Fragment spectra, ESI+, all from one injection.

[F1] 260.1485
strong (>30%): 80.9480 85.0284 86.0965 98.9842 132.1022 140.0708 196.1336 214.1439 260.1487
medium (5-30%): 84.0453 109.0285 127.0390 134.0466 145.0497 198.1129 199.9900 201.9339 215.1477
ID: Tentative composition C12H22NO5+. Class: Carboxylic acids and derivatives. (p = 0.54). RT 48 s.
Assigned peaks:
- 260.1487: precursor
- 214.1439: C11H20NO3+ (loss of CH2O2)
- 198.1129: C10H16NO3+ (loss of C2H6O2)
- 196.1336: C11H18NO2+ (loss of CH2O2 + H2O)
- 145.0497: C6H9O4+ (loss of C6H13NO)
- 140.0708: C7H10NO2+ (loss of C5H12O3)
- 132.1022: C6H14NO2+ (loss of C6H8O3)
- 127.0390: C6H7O3+ (loss of C6H15NO2)
- 109.0285: C6H5O2+ (loss of C6H17NO3)
- 86.0965: C5H12N+ (loss of C7H10O5)
- 85.0284: C4H5O2+ (loss of C8H17NO3)
- 84.0453: C4H6NO+ (loss of C8H16O4)

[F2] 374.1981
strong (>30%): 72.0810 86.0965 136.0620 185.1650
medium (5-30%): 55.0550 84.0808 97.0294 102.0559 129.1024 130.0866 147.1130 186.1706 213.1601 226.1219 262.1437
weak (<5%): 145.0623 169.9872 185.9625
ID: Small ions: 102.0559 C4H8NO2+, 97.0294 C5H5O2+, 86.0965 C5H12N+, 84.0808 C5H10N+, 72.0810 C4H10N+, 55.0550 C4H7+. Commonly read as 86.0965 (leucine or isoleucine immonium), 84.0808 (lysine or pipecolate immonium), though other structures fit. No formula scored well. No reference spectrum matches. RT 33 s.

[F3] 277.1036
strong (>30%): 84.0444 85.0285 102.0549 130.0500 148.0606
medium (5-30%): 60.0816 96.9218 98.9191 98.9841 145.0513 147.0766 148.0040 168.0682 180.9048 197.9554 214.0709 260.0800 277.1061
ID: [M+H]+ of C10H16N2O7; best candidate, uncertain: .gamma.-Glutamyl-L-glutamic Acid, NC(CCC(=O)NC(CCC(=O)O)C(=O)O)C(=O)O. Class: Carboxylic acids and derivatives. (p = 0.66). RT 46 s.
Assigned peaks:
- 277.1061: precursor
- 214.0709: C9H12NO5+ (loss of CH5NO2)
- 148.0606: C5H10NO4+ (loss of C5H7NO3)
- 147.0766: C5H11N2O3+ (loss of C5H6O4)
- 130.0500: C5H8NO3+ (loss of C5H9NO4)
- 102.0549: C4H8NO2+ (loss of C6H9NO5)
- 85.0285: C4H5O2+ (loss of C6H12N2O5)
- 84.0444: C4H6NO+ (loss of C6H11NO6)
- 60.0816: C3H10N+
Candidates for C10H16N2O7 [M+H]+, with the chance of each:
- .gamma.-Glutamyl-L-glutamic Acid, NC(CCC(=O)NC(CCC(=O)O)C(=O)O)C(=O)O: 66%
- Glu-glu, NC(CCC(=O)O)C(=O)NC(CCC(=O)O)C(=O)O: 10%
- something else: 24%

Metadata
Sample origin: Mus musculus
Instrument: Q-Exactive
Study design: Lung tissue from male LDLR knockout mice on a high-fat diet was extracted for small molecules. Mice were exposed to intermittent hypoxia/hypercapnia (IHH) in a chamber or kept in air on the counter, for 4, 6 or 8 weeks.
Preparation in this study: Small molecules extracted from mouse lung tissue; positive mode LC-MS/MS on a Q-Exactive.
Treatment: air control
Setting: On counter
Time: 6 weeks
Medium: high-fat diet
Method: positive mode LC-MS/MS, Q-Exactive
Material: lung tissue
Latitude and longitude as deposited: 32.84 N, 117.26 W
Genotype: LDLR knockout
Dataset: Mouse Lung Tissue Extract
Keywords: Mouse, Lung
